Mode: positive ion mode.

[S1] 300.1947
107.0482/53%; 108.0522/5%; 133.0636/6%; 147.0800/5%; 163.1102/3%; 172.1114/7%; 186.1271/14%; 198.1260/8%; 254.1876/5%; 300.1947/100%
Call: Likely formula C19H25NO2 ([M+H]+, ion C19H26NO2+). Confidence 0.72. Eluted at 246 s.
Fragment ions: m/z 300.1947 C19H26NO2+ (precursor) | m/z 198.1260 C14H16N+ | m/z 186.1271 C13H16N+ | m/z 172.1114 C12H14N+ | m/z 163.1102 C11H15O+ | m/z 147.0800 C10H11O+ | m/z 133.0636 C9H9O+ | m/z 107.0482 C7H7O+

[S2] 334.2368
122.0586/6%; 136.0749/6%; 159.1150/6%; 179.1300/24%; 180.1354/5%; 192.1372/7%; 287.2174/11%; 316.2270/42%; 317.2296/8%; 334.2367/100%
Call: Ion formula C20H32NO3+; adduct and structure open. Eluted at 281 s.

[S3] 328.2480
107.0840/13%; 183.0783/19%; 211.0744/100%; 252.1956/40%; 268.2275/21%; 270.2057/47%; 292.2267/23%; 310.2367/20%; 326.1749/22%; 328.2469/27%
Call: Tentative composition C18H34NO4+. Confidence 0.79. Eluted at 225 s.
Fragment ions: m/z 328.2469 C18H34NO4+ (precursor) | m/z 310.2367 C18H32NO3+ loss of H2O | m/z 292.2267 C18H30NO2+ loss of 2 H2O | m/z 270.2057 C15H28NO3+ loss of C3H6O | m/z 252.1956 C15H26NO2+ loss of C3H8O2 | m/z 107.0840 C8H11+

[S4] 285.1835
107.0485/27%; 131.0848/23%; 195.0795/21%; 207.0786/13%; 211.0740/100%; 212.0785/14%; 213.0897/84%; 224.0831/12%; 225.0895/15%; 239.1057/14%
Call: Tentative composition C19H25O2+. Some main peaks are unassigned, so the spectrum may be mixed. Eluted at 254 s.

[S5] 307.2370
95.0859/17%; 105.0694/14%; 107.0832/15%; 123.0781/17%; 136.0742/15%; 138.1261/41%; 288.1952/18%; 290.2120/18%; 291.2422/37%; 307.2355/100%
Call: Ion formula C18H31N2O2+; adduct and structure open. Eluted at 295 s.

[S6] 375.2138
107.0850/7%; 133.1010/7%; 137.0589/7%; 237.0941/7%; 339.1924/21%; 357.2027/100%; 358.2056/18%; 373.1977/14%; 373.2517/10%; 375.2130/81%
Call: Tentative composition C20H32NaO5+. Confidence 0.84. Eluted at 254 s.
Candidates for C20H32O5 [M+Na]+, with the chance of each: Prostaglandin E2, CCCCCC(O)C=CC1C(O)CC(=O)C1CC=CCCCC(=O)O 10% | PGI2, CCCCCC(O)C=CC1C(O)CC2OC(=CCCCC(=O)O)CC21 6% | delta-12-Prostaglandin D2, CCCCCC(O)CC=C1C(=O)CC(O)C1CC=CCCCC(=O)O 4% | PGD2 (LMFA03010004), CCCCCC(O)C=CC1C(=O)CC(O)C1CC=CCCCC(=O)O 3% | not listed 77%
Fragment ions: m/z 375.2130 C20H32NaO5+ (precursor) | m/z 357.2027 C20H30NaO4+ loss of H2O | m/z 137.0589 C8H9O2+ | m/z 107.0850 C8H11+

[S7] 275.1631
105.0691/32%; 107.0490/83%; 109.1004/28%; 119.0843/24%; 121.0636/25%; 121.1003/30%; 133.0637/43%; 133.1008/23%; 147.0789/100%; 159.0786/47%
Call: Tentatively Podocarpic acid, CC1(C(=O)O)CCCC2(C)c3cc(O)ccc3CCC12 (C17H22O3, [M+H]+). Confidence 0.52. Eluted at 278 s.
Candidates for C17H22O3 [M+H]+, with the chance of each: Podocarpic acid, CC1(C(=O)O)CCCC2(C)c3cc(O)ccc3CCC12 52% | 13-Hydroxy-8,11,13-podocarpatrien-18-oic acid, CC1(C(=O)O)CCCC2(C)c3ccc(O)cc3CCC12 16% | not listed 32%
Fragment ions: m/z 159.0786 C11H11O+ | m/z 147.0789 C10H11O+ | m/z 133.0637 C9H9O+ | m/z 121.1003 C9H13+ | m/z 121.0636 C8H9O+ | m/z 119.0843 C9H11+ | m/z 109.1004 C8H13+ | m/z 107.0490 C7H7O+ | m/z 105.0691 C8H9+

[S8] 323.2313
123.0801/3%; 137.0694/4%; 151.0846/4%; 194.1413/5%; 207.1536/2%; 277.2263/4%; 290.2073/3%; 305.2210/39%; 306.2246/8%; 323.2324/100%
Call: Tentative composition C18H31N2O3+. Confidence 0.62. Eluted at 262 s.
Candidates for C18H30N2O3 [M+H]+, with the chance of each: CC12CCC(C(=O)N(CC(O)CN3CCCCC3)C1=O)C2(C)C 10% | not listed 90%
Fragment ions: m/z 323.2324 C18H31N2O3+ (precursor) | m/z 305.2210 C18H29N2O2+ loss of H2O | m/z 277.2263 C17H29N2O+ loss of CH2O2 | m/z 194.1413 C11H18N2O+• | m/z 137.0694 C7H9N2O+ | m/z 123.0801 C8H11O+

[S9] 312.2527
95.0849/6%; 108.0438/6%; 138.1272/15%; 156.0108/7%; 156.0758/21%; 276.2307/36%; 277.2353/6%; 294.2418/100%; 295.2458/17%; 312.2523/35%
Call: Likely formula C18H33NO3 ([M+H]+, ion C18H34NO3+). Confidence 0.75. Eluted at 243 s.
Fragment ions: m/z 312.2523 C18H34NO3+ (precursor) | m/z 294.2418 C18H32NO2+ loss of H2O | m/z 276.2307 C18H30NO+ loss of 2 H2O | m/z 138.1272 C9H16N+ | m/z 108.0438 C6H6NO+ | m/z 95.0849 C7H11+

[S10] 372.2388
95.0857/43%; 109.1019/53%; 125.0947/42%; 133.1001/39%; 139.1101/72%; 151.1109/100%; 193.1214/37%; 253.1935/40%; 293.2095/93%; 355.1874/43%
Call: Low-mass fragments fit 151.1109 C10H15O+, 95.0857 C7H11+. Eluted at 304 s.

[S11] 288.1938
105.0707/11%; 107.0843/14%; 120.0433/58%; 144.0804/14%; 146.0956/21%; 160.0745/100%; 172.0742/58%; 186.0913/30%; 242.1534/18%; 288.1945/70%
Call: Tentative formulas, best first: C18H26NO2+ 0.82. Top candidate: [M+H]+ of C18H25NO2. If C18H26NO2+: main product ions: 242.1534 C16H20NO+, 172.0742 C11H10NO+, 160.0745 C10H10NO+, 146.0956 C10H12N+, 144.0804 C10H10N+, 120.0433 C7H6NO+, 107.0843 C8H11+. Eluted at 243 s.

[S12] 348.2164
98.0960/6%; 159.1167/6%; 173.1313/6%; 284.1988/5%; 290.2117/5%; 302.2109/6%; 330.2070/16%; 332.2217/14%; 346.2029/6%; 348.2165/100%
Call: Ion formula C20H30NO4+; adduct and structure open. Confidence 0.96. Eluted at 223 s.
Fragment ions: m/z 348.2165 C20H30NO4+ (precursor) | m/z 302.2109 C19H28NO2+ loss of CH2O2 | m/z 284.1988 C19H26NO+ loss of CH2O2 + H2O | m/z 173.1313 C13H17+ | m/z 159.1167 C12H15+ | m/z 98.0960 C6H12N+

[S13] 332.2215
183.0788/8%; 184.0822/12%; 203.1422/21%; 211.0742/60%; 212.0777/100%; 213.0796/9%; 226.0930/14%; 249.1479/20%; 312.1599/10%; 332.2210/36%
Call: Tentative composition C20H30NO3+. Some main peaks are unassigned, so the spectrum may be mixed. Eluted at 226 s.

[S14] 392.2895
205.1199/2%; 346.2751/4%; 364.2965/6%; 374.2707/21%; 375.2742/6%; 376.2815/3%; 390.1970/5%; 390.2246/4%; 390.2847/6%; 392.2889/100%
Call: Not annotated. Eluted at 312 s.

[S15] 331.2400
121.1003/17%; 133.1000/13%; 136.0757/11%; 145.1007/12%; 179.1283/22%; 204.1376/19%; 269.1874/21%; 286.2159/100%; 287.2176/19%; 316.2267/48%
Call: Low-mass fragments fit 145.1007 C11H13+, 121.1003 C9H13+. Eluted at 281 s.

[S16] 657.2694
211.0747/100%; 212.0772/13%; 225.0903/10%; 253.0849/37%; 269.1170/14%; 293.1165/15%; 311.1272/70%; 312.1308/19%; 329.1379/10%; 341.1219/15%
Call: Tentative composition C38H41O10+. Confidence 0.83. Eluted at 227 s.
Fragment ions: m/z 341.1219 C16H21O8+ | m/z 329.1379 C19H21O5+ | m/z 311.1272 C19H19O4+ | m/z 293.1165 C19H17O3+ | m/z 269.1170 C17H17O3+ | m/z 253.0849 C16H13O3+ | m/z 225.0903 C15H13O2+ | m/z 211.0747 C14H11O2+

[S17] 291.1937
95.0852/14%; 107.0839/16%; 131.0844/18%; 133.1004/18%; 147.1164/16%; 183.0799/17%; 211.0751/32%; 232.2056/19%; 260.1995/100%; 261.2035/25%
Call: Tentative composition C18H27O3+. A better scan would help confirm this. Some main peaks are unassigned, so the spectrum may be mixed. Eluted at 315 s.

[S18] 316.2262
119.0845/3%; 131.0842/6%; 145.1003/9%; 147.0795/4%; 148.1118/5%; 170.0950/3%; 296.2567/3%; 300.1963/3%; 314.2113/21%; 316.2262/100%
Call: Ion formula C20H30NO2+; adduct and structure open. Confidence 0.98. Eluted at 263 s.
Candidates for C20H29NO2 [M+H]+, with the chance of each: CC(C=CC1=C(C)C(O)CCC1(C)C)=CC=CC(C)=CC(N)=O 7% | CC12CCC(O)CC1=CCC1C2CCC2(C)C(C#N)C(O)CC12 4% | not listed 89%
Fragment ions: m/z 316.2262 C20H30NO2+ (precursor) | m/z 170.0950 C12H12N+ | m/z 148.1118 C10H14N+ | m/z 147.0795 C10H11O+ | m/z 145.1003 C11H13+ | m/z 131.0842 C10H11+ | m/z 119.0845 C9H11+

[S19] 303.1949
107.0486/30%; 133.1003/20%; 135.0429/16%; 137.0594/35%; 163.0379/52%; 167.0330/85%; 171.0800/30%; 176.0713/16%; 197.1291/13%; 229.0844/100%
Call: Tentative composition C19H27O3+. Some main peaks are unassigned, so the spectrum may be mixed. Eluted at 278 s.

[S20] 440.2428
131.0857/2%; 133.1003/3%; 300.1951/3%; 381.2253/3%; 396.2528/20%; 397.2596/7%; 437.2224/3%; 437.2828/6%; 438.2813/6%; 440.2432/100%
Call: Losses from the precursor: CO2 to 396.2528. Eluted at 288 s.

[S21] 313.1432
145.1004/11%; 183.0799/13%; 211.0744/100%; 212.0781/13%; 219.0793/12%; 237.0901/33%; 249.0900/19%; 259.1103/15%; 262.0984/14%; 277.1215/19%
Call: Likely formula C19H20O4 ([M+H]+, ion C19H21O4+). Confidence 0.78. Eluted at 259 s.
Fragment ions: m/z 277.1215 C19H17O2+ loss of 2 H2O | m/z 262.0984 C18H14O2+• | m/z 259.1103 C19H15O+ loss of 3 H2O | m/z 249.0900 C17H13O2+ loss of C2H8O2 | m/z 237.0901 C16H13O2+ loss of C3H8O2 | m/z 219.0793 C16H11O+ loss of C3H10O3 | m/z 211.0744 C14H11O2+ | m/z 183.0799 C13H11O+ | m/z 145.1004 C11H13+

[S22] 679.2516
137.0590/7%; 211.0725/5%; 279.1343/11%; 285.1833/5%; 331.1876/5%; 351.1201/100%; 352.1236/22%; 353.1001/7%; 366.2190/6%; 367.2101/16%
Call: Tentative composition C38H40NaO10+. This ion alone may not settle the call. Confidence 0.76. Eluted at 228 s.
Fragment ions: m/z 367.2101 C20H31O6+ | m/z 353.1001 C20H17O6+ | m/z 351.1201 C21H19O5+ | m/z 285.1833 C19H25O2+ | m/z 279.1343 C17H20NaO2+ | m/z 211.0725 C12H12NaO2+ | m/z 137.0590 C8H9O2+

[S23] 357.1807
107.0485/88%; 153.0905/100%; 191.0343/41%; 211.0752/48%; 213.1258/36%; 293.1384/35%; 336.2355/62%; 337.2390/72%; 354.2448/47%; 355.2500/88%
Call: Low-mass fragments fit 107.0485 C7H7O+. Eluted at 239 s.

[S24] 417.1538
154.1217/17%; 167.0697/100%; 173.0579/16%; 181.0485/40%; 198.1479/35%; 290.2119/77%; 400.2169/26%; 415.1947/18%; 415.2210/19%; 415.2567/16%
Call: Ion formula C22H25O8+; adduct and structure open. A better scan would help confirm this. Some main peaks are unassigned, so the spectrum may be mixed. Eluted at 236 s.

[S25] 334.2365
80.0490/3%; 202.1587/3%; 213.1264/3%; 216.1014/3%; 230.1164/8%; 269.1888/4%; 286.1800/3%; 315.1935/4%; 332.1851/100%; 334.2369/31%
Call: Tentative composition C20H32NO3+. Some main peaks are unassigned, so the spectrum may be mixed. Eluted at 247 s.

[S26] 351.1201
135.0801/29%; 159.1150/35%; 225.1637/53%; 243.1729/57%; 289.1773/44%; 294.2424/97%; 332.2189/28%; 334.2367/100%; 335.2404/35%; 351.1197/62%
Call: Low-mass fragments fit 135.0801 C9H11O+. Eluted at 227 s.

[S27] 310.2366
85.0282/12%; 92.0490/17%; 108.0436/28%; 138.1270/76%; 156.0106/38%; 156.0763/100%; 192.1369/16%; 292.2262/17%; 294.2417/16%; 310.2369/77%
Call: Tentative composition C18H32NO3+. Confidence 0.80. Eluted at 239 s.
Fragment ions: m/z 310.2369 C18H32NO3+ (precursor) | m/z 292.2262 C18H30NO2+ loss of H2O | m/z 192.1369 C12H18NO+ | m/z 138.1270 C9H16N+ | m/z 108.0436 C6H6NO+ | m/z 92.0490 C6H6N+ | m/z 85.0282 C4H5O2+

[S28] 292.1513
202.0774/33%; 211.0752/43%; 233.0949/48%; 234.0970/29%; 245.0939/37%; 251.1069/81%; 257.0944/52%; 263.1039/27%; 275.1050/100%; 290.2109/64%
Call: Ion formula C14H23NNaO4+; adduct and structure open. This ion alone may not settle the call. Some main peaks are unassigned, so the spectrum may be mixed. Eluted at 226 s.

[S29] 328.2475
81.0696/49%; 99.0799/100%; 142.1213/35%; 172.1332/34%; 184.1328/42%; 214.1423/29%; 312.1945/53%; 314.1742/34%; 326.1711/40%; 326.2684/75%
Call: Tentative composition C18H34NO4+. Confidence 0.84. Eluted at 252 s.
Fragment ions: m/z 214.1423 C11H20NO3+ | m/z 184.1328 C10H18NO2+ | m/z 172.1332 C9H18NO2+ | m/z 99.0799 C6H11O+ | m/z 81.0696 C6H9+

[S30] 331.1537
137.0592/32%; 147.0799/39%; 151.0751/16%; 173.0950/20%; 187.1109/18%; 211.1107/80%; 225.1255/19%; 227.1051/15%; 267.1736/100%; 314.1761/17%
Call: Tentative composition C19H23O5+. Confidence 0.80. Eluted at 240 s.
Fragment ions: m/z 227.1051 C15H15O2+ | m/z 225.1255 C16H17O+ | m/z 211.1107 C15H15O+ | m/z 187.1109 C13H15O+ | m/z 173.0950 C12H13O+ | m/z 151.0751 C9H11O2+ | m/z 147.0799 C10H11O+ | m/z 137.0592 C8H9O2+

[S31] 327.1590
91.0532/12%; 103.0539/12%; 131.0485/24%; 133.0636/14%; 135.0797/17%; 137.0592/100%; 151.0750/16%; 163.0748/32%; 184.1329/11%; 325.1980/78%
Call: Likely formula C20H22O4 ([M+H]+, ion C20H23O4+). Confidence 0.82. Eluted at 232 s.
Fragment ions: m/z 163.0748 C10H11O2+ | m/z 151.0750 C9H11O2+ | m/z 137.0592 C8H9O2+ | m/z 135.0797 C9H11O+ | m/z 133.0636 C9H9O+ | m/z 131.0485 C9H7O+ | m/z 103.0539 C8H7+ | m/z 91.0532 C7H7+

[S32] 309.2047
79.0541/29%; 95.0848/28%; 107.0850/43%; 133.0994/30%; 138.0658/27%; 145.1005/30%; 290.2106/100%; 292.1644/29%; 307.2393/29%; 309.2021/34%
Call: Ion formula C18H29O4+; adduct and structure open. Eluted at 273 s.

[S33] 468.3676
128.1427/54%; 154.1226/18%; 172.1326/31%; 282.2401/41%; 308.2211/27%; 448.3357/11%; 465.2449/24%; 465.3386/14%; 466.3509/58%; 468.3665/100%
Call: Tentative formulas, best first: C27H50NO5+ 0.64. If C27H50NO5+: peaks explained: 308.2211 C18H30NO3+, 282.2401 C17H32NO2+, 172.1326 C9H18NO2+, 154.1226 C9H16NO+. Eluted at 315 s.

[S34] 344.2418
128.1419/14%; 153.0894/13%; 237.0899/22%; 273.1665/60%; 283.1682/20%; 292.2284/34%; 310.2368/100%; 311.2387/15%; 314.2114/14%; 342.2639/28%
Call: Tentative composition C18H34NO5+. Eluted at 238 s.

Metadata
Source: Mus musculus
Acquired on: maXis
Preparation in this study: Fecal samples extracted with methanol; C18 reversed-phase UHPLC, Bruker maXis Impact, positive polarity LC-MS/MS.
Sample metadata: method: C18 RP-UHPLC, positive mode, maXis Impact; material: feces; extract: methanol
Data set: SEED Mouse Fecal
